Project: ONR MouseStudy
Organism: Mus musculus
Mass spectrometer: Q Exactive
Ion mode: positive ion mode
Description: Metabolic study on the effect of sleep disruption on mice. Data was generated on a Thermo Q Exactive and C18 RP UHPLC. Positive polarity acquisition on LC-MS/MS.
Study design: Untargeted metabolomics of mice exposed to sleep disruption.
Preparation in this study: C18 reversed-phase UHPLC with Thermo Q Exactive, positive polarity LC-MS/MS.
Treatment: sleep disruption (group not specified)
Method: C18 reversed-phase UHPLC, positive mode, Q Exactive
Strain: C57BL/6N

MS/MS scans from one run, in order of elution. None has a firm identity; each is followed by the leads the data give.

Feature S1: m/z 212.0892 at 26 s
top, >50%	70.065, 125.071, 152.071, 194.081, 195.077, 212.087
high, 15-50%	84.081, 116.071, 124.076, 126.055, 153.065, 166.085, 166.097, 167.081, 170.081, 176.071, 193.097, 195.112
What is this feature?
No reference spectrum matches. Formula: undetermined. Neutral losses: CH2O2 to 166.085. Small ions: 166.097 C8H12N3O+, 116.071 C5H10NO2+, 84.081 C5H10N+, 70.065 C4H8N+. Possible markers: 84.081 (lysine or pipecolate immonium), 70.065 (proline immonium).

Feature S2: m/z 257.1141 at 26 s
top, >50%	72.081 [C4H10N+], 180.066 [C9H10NO3+ (C2H7NO2 lost)], 222.076 [C11H12NO4+ (H2O + NH3 lost)]
high, 15-50%	70.065 [C4H8N+], 84.081 [C5H10N+], 86.097 [C5H12N+], 114.066, 152.071 [C8H10NO2+], 154.086 [C8H12NO2+], 179.082 [C9H11N2O2+ (C2H6O3 lost)], 194.081 [C10H12NO3+ (CH5NO2 lost)], 197.092 [C9H13N2O3+ (C2H4O2 lost)], 204.066 [C11H10NO3+ (2 H2O + NH3 lost)], 240.087 [C11H14NO5+ (NH3 lost)], 257.113 [precursor]
mid, 4-15%	81.034 [C5H5O+], 98.060 [C5H8NO+], 112.076 [C6H10NO+]
Best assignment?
Ion formula probably C11H17N2O5+. (p = 0.67).
Ranked candidates for C11H16N2O5 [M+H]+: 10% NC(=O)CCC(NCc1ccc(CO)o1)C(=O)O | 90% none of these

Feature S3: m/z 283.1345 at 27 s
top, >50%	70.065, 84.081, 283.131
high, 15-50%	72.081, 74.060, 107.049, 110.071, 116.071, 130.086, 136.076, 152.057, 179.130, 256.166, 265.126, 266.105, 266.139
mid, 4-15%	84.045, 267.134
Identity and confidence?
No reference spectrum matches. Formula: undetermined. Small ions: 110.071 C5H8N3+, 107.049 C7H7O+, 74.060 C3H8NO+, 72.081 C4H10N+, 70.065 C4H8N+. Possible markers: 110.071 (histidine immonium), 70.065 (proline immonium).

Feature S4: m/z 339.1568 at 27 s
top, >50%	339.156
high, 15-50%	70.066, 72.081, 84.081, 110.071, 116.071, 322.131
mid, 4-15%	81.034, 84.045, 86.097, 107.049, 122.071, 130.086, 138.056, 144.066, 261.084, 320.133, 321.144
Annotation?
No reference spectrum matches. Tentative formulas, best first: C17H19N6O2+ (score 0.53, explains 87%). If right, neutral C17H18N6O2, [M+H]+. Assuming C17H19N6O2+: fragments: 322.131 C17H16N5O2+, 321.144 C17H17N6O+, 138.056 C7H8NO2+, 130.086 C6H12NO2+, 122.071 C6H8N3+, 116.071 C5H10NO2+, 110.071 C5H8N3+, 107.049 C7H7O+, 86.097 C5H12N+, 84.081 C5H10N+, 84.045 C4H6NO+, 81.034 C5H5O+, 72.081 C4H10N+, 70.066 C4H8N+. Neutral losses: NH3 to 322.131.

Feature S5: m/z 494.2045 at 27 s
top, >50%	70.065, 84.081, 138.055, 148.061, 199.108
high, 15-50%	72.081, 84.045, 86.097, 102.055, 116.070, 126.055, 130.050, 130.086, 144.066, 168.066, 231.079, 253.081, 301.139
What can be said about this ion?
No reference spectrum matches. Tentative formulas, best first: C23H33N3O7P+ (score 0.08, explains 100%). Small ions: 168.066 C8H10NO3+, 144.066 C6H10NO3+, 138.055 C7H8NO2+, 130.086 C6H12NO2+, 130.050 C5H8NO3+, 116.070 C5H10NO2+, 102.055 C4H8NO2+, 86.097 C5H12N+, 84.081 C5H10N+, 84.045 C4H6NO+, 72.081 C4H10N+, 70.065 C4H8N+. Possible markers: 86.097 (leucine or isoleucine immonium), 84.081 (lysine or pipecolate immonium), 84.045 (glutamate or glutamine fragment).

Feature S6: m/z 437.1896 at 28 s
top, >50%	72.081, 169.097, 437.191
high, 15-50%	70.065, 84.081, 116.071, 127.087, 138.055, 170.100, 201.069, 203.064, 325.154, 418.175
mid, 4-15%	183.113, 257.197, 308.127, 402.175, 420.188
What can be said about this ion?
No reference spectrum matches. Tentative formulas, best first: C25H29N2O3S+ (score 0.54, explains 88%); C19H30N2NaO8+ (score 0.18, explains 87%). If right, neutral C25H28N2O3S, [M+H]+. Assuming C25H29N2O3S+: main product ions: 325.154 C19H21N2O3+, 308.127 C19H18NO3+, 203.064 C11H11N2S+, 183.113 C9H15N2O2+, 169.097 C8H13N2O2+, 138.055 C7H8NO2+, 127.087 C6H11N2O+, 116.071 C5H10NO2+, 84.081 C5H10N+, 72.081 C4H10N+, 70.065 C4H8N+.

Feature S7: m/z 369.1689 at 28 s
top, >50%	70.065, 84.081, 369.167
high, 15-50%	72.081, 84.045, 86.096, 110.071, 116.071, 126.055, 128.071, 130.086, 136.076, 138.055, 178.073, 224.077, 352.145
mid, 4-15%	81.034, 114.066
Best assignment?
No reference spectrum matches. Tentative formulas, best first: C16H26N4O4P+ (score 0.48, explains 84%). Small ions: 138.055 C7H8NO2+, 136.076 C8H10NO+, 128.071 C6H10NO2+, 126.055 C6H8NO2+, 116.071 C5H10NO2+, 86.096 C5H12N+, 84.081 C5H10N+, 84.045 C4H6NO+, 81.034 C5H5O+, 72.081 C4H10N+, 70.065 C4H8N+. Possible markers: 136.076 (tyrosine immonium), 86.096 (leucine or isoleucine immonium), 84.081 (lysine or pipecolate immonium).

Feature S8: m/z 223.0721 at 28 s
top, >50%	108.044 [C6H6NO+]
high, 15-50%	178.050 [C9H8NO3+ (CH3NO lost)], 206.045 [C10H8NO4+ (NH3 lost)]
mid, 4-15%	80.050 [C5H6N+], 109.048, 134.060 [C8H8NO+ (C2H3NO3 lost)], 136.039 [C7H6NO2+ (C3H5NO2 lost)], 160.039 [C9H6NO2+ (CH5NO2 lost)], 162.055 [C9H8NO2+ (CH3NO2 lost)], 178.072, 179.053, 195.076 [C9H11N2O3+ (CO lost)], 207.048
low, <4%	84.081, 120.044, 150.055, 165.055, 205.097
Annotation?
C10H11N2O4+; most likely C10H10N2O4 as [M+H]+. No structure assigned. (p = 0.72)

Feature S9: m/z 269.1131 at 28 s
top, >50%	60.045 [C2H6NO+], 70.065 [C4H8N+], 84.081 [C5H10N+], 136.076 [C8H10NO+], 152.071 [C8H10NO2+], 182.081 [C9H12NO3+ (C3H5NO2 lost)], 211.144, 269.113 [precursor]
high, 15-50%	108.044 [C6H6NO+], 110.071, 116.071 [C5H10NO2+], 127.087 [C6H11N2O+], 165.055 [C9H9O3+], 206.081 [C11H12NO3+ (CH5NO2 lost)], 223.107 [C11H15N2O3+ (CH2O2 lost)], 224.056 [C10H10NO5+ (C2H7N lost)], 252.086 [C12H14NO5+ (NH3 lost)], 253.155
Identity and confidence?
[M+H]+ of C12H16N2O5; probably Ser-Tyr, NC(CO)C(=O)NC(Cc1ccc(O)cc1)C(=O)O or a near isomer. (p = 0.86).
Ranked candidates for C12H16N2O5 [M+H]+: 40% Ser-Tyr, NC(CO)C(=O)NC(Cc1ccc(O)cc1)C(=O)O | 60% none of these

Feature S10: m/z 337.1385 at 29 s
top, >50%	319.129 [C16H19N2O5+ (H2O lost)], 337.140 [precursor]
high, 15-50%	70.065 [C4H8N+], 72.081 [C4H10N+], 81.034 [C5H5O+], 84.081 [C5H10N+]
mid, 4-15%	84.045 [C4H6NO+], 86.097 [C5H12N+], 87.044 [C4H7O2+], 95.049 [C6H7O+], 110.071, 116.071 [C5H10NO2+], 129.102 [C6H13N2O+], 130.087 [C6H12NO2+], 141.055 [C7H9O3+], 192.102 [C11H14NO2+], 318.115, 320.133
Identity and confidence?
Ion formula probably C16H21N2O6+. A better scan would help confirm this. (p = 0.60)

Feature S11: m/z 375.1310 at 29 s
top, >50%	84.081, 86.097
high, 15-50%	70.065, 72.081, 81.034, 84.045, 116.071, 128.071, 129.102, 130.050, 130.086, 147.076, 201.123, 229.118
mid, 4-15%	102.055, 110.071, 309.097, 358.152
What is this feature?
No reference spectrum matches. Tentative formulas, best first: C15H24N2O7P+ (score 0.13, explains 89%). Small ions: 147.076 C5H11N2O3+, 130.086 C6H12NO2+, 130.050 C5H8NO3+, 129.102 C6H13N2O+, 116.071 C5H10NO2+, 110.071 C5H8N3+, 102.055 C4H8NO2+, 86.097 C5H12N+, 84.081 C5H10N+, 84.045 C4H6NO+, 81.034 C5H5O+, 72.081 C4H10N+, 70.065 C4H8N+. Possible markers: 86.097 (leucine or isoleucine immonium), 84.081 (lysine or pipecolate immonium), 84.045 (glutamate or glutamine fragment).

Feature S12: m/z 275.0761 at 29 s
top, >50%	70.065 [C4H8N+], 112.076 [C6H10NO+], 157.050 [C7H9O4+], 163.039, 181.049, 193.050, 211.060 [C9H8N4NaO+ (CH2O2 + H2O lost)], 229.071 [C9H10N4NaO2+ (CH2O2 lost)]
high, 15-50%	84.081 [C5H10N+], 138.055 [C7H8NO2+], 139.039 [C7H7O3+], 257.065 [C10H10N4NaO3+ (H2O lost)]
mid, 4-15%	86.097, 95.049 [C6H7O+], 164.042, 197.092, 209.044, 230.138
What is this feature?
C10H12N4NaO4+; most likely C10H12N4O4 as [M+Na]+. No structure assigned. A better scan would help confirm this. (p = 0.83).
Ranked candidates for C10H12N4O4 [M+Na]+: 23% Deoxyinosine, O=c1[nH]cnc2c1ncn2C1CC(O)C(CO)O1 | 77% none of these

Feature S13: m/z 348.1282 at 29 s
top, >50%	303.109 [C13H19O8+ (CH3NO lost)], 348.130 [precursor]
high, 15-50%	70.065, 72.081, 84.081, 86.097, 203.093
mid, 4-15%	84.045, 116.071, 118.086, 130.086, 176.082 [C11H12O2+•], 188.082, 214.061, 259.082 [C11H15O7+ (C3H7NO2 lost)], 303.143, 304.112, 331.138
Annotation?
Ion formula probably C14H22NO9+. A better scan would help confirm this. (p = 0.90)

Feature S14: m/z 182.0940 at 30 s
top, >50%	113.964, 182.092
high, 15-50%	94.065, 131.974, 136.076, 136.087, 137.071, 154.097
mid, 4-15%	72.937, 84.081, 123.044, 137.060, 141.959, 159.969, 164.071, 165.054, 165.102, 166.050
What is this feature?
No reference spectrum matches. Formula: undetermined. Small ions: 154.097 C7H12N3O+, 136.087 C7H10N3+, 94.065 C6H8N+, 84.081 C5H10N+. Possible markers: 84.081 (lysine or pipecolate immonium).

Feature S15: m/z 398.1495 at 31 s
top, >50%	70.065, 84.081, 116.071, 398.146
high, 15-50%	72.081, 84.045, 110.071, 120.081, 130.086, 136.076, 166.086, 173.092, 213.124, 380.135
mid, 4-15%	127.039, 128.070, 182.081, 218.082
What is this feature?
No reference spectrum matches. Tentative formulas, best first: C24H20N3O3+ (score 0.40, explains 95%). Small ions: 173.092 C7H13N2O3+, 136.076 C8H10NO+, 130.086 C6H12NO2+, 120.081 C8H10N+, 116.071 C5H10NO2+, 84.081 C5H10N+, 84.045 C4H6NO+, 72.081 C4H10N+, 70.065 C4H8N+. Possible markers: 136.076 (tyrosine immonium), 120.081 (phenylalanine immonium), 84.081 (lysine or pipecolate immonium).

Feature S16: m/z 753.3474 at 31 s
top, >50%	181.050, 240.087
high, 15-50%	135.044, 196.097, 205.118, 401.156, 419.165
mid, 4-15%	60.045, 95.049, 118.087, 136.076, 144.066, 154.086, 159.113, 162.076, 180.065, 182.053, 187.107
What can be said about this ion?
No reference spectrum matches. Formula: undetermined. Small ions: 154.086 C8H12NO2+, 144.066 C6H10NO3+, 118.087 C5H12NO2+, 60.045 C2H6NO+.

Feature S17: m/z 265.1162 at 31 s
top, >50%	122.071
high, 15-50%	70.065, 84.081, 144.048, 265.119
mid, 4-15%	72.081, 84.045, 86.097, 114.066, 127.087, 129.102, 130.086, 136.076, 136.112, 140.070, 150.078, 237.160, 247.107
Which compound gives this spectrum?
Ion formula C11H18N2NaO4+; adduct and structure open. Another ion of the same compound would help confirm this.

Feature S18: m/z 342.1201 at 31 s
top, >50%	70.065 [C4H8N+], 84.081 [C5H10N+], 116.071 [C5H10NO2+]
high, 15-50%	72.081 [C4H10N+], 86.097 [C5H12N+], 110.072, 120.081 [C8H10N+], 130.086 [C6H12NO2+], 166.086 [C9H12NO2+], 169.061, 173.092, 213.124, 227.101
mid, 4-15%	84.044 [C4H6NO+], 129.102, 199.108, 209.092, 324.142
Annotation?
C15H20NO8+; most likely C15H19NO8 as [M+H]+. No structure assigned. A better scan would help confirm this. (p = 0.85).
Ranked candidates for C15H19NO8 [M+H]+: 12% O=C(O)C(Cc1ccccc1)NC(=O)C1OC(O)C(O)C(O)C1O (in silico) | 3% O=CC(O)C(O)C(O)C(O)C(=O)NC(Cc1ccccc1)C(=O)O (in silico) | 85% none of these

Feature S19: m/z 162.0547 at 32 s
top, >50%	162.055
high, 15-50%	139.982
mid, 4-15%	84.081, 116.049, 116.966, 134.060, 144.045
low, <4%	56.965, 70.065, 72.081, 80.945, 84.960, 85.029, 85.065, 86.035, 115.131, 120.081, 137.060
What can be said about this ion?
C9H8NO2+; most likely C9H7NO2 as [M+H]+. No structure assigned.

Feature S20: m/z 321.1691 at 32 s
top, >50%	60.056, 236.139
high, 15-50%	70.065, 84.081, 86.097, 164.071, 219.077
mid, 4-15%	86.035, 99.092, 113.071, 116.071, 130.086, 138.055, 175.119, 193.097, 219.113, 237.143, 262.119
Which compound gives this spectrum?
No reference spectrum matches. Formula: undetermined. Small ions: 130.086 C6H12NO2+, 116.071 C5H10NO2+, 113.071 C5H9N2O+, 99.092 C5H11N2+, 86.097 C5H12N+, 84.081 C5H10N+, 70.065 C4H8N+. Possible markers: 86.097 (leucine or isoleucine immonium), 84.081 (lysine or pipecolate immonium), 70.065 (proline immonium).

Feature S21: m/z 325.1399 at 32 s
top, >50%	84.081 [C5H10N+], 325.139 [precursor]
high, 15-50%	70.065 [C4H8N+], 72.081 [C4H10N+], 86.097 [C5H12N+], 130.086 [C6H12NO2+], 236.128 [C13H18NO3+ (C2H3NO3 lost)], 307.128 [C15H19N2O5+ (H2O lost)]
mid, 4-15%	60.056, 102.092 [C5H12NO+], 110.071, 116.071 [C5H10NO2+], 120.081 [C8H10N+], 136.076 [C8H10NO+], 156.077, 182.080, 213.123 [C10H17N2O3+], 307.199
Best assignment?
C15H21N2O6+; most likely C15H20N2O6 as [M+H]+. No structure assigned. A better scan would help confirm this. (p = 0.78)

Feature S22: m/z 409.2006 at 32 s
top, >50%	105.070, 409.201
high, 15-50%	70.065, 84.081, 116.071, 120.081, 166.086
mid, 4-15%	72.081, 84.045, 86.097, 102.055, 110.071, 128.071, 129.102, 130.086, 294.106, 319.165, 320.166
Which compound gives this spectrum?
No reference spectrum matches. Tentative formulas, best first: C17H33N2O7S+ (score 0.12, explains 93%). Small ions: 130.086 C6H12NO2+, 129.102 C6H13N2O+, 128.071 C6H10NO2+, 120.081 C8H10N+, 116.071 C5H10NO2+, 110.071 C5H8N3+, 105.070 C8H9+, 102.055 C4H8NO2+, 86.097 C5H12N+, 84.081 C5H10N+, 84.045 C4H6NO+, 72.081 C4H10N+, 70.065 C4H8N+. Possible markers: 120.081 (phenylalanine immonium), 84.081 (lysine or pipecolate immonium), 70.065 (proline immonium).

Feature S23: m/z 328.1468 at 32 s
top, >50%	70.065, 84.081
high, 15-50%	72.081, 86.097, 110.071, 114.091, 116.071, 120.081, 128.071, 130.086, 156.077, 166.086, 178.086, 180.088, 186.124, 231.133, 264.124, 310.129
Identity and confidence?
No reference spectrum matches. Formula: undetermined. Small ions: 130.086 C6H12NO2+, 128.071 C6H10NO2+, 120.081 C8H10N+, 116.071 C5H10NO2+, 86.097 C5H12N+, 84.081 C5H10N+, 72.081 C4H10N+, 70.065 C4H8N+. Possible markers: 120.081 (phenylalanine immonium), 86.097 (leucine or isoleucine immonium), 84.081 (lysine or pipecolate immonium).

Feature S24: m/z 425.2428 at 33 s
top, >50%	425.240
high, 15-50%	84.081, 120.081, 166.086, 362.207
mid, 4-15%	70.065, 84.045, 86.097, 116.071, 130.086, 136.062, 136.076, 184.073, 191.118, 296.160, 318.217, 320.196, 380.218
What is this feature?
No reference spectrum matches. Formula: undetermined. Small ions: 130.086 C6H12NO2+, 120.081 C8H10N+, 116.071 C5H10NO2+, 86.097 C5H12N+, 84.081 C5H10N+, 84.045 C4H6NO+, 70.065 C4H8N+. Possible markers: 120.081 (phenylalanine immonium), 84.081 (lysine or pipecolate immonium), 84.045 (glutamate or glutamine fragment).

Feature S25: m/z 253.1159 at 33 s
top, >50%	253.117 [precursor]
high, 15-50%	58.066 [C3H8N+], 70.065 [C4H8N+], 72.081 [C4H10N+], 84.081 [C5H10N+], 121.065 [C8H9O+], 153.100 [C6H14N2NaO+], 165.100 [C7H14N2NaO+ (C3H4O3 lost)]
mid, 4-15%	86.097 [C5H12N+], 104.107 [C5H14NO+], 120.081 [C8H10N+], 136.076 [C8H10NO+], 138.019 [C6H4NO3+], 190.086, 206.117, 234.125, 236.092, 236.126
What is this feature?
Tentatively N,N'-Diacetyl-lysine, CC(=O)NCCCCC(NC(C)=O)C(=O)O (C10H18N2O4, [M+Na]+). (p = 0.62).
Ranked candidates for C10H18N2O4 [M+Na]+: 62% N,N'-Diacetyl-lysine, CC(=O)NCCCCC(NC(C)=O)C(=O)O | 38% none of these
